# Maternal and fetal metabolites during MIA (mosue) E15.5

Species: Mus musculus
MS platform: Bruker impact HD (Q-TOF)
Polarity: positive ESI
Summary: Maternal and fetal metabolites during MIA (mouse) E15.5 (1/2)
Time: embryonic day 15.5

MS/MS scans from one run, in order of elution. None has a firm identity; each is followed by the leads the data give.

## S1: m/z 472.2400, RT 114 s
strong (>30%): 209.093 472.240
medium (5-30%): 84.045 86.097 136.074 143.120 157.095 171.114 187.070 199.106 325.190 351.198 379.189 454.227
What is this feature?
Mass differences fit H2O to 454.227. Low-mass fragments fit 84.045 C4H6NO+.

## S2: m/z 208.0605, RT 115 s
strong (>30%): 162.055 [C9H8NO2+ (CH2O2 lost)] 208.063
medium (5-30%): 162.004 162.028 163.058 190.051 192.065
weak (<5%): 130.160 131.096 143.996 167.025 184.084 191.000 191.055
What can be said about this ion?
Best ion formula, uncertain: C10H10NO4+. This spectrum alone may not be enough to confirm it.

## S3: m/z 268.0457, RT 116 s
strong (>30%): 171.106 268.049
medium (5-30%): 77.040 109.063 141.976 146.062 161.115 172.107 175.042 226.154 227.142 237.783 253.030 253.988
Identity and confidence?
Unassigned.

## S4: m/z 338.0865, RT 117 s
strong (>30%): 162.055 [C9H8NO2+] 338.088 [C15H16NO8+ (precursor)]
medium (5-30%): 110.074 113.023 [C5H5O3+] 139.121 148.074 [C9H10NO+] 163.058 174.077 190.034 [C6H8NO6+] 216.054 336.104
weak (<5%): 83.000 148.055 189.032
Identity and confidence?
Best ion formula, uncertain: C15H16NO8+. Class: Organooxygen compounds.

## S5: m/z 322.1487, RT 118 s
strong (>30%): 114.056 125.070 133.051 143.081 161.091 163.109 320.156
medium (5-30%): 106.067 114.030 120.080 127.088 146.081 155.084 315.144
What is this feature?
Low-mass fragments fit 161.091 C6H13N2O3+, 146.081 C6H12NO3+, 120.080 C8H10N+.

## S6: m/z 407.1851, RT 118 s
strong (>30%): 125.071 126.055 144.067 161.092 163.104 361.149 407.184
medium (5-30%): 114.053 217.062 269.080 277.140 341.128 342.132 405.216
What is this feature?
Low-mass fragments fit 126.055 C6H8NO2+, 125.071 C6H9N2O+.

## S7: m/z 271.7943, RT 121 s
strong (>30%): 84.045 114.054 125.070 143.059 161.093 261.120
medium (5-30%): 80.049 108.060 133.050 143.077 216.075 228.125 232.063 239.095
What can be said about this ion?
No confident match or formula.

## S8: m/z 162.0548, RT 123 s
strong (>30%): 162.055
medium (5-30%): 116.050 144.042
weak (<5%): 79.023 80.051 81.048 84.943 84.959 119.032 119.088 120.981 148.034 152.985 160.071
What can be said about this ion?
Likely formula C9H7NO2 ([M+H]+, ion C9H8NO2+).
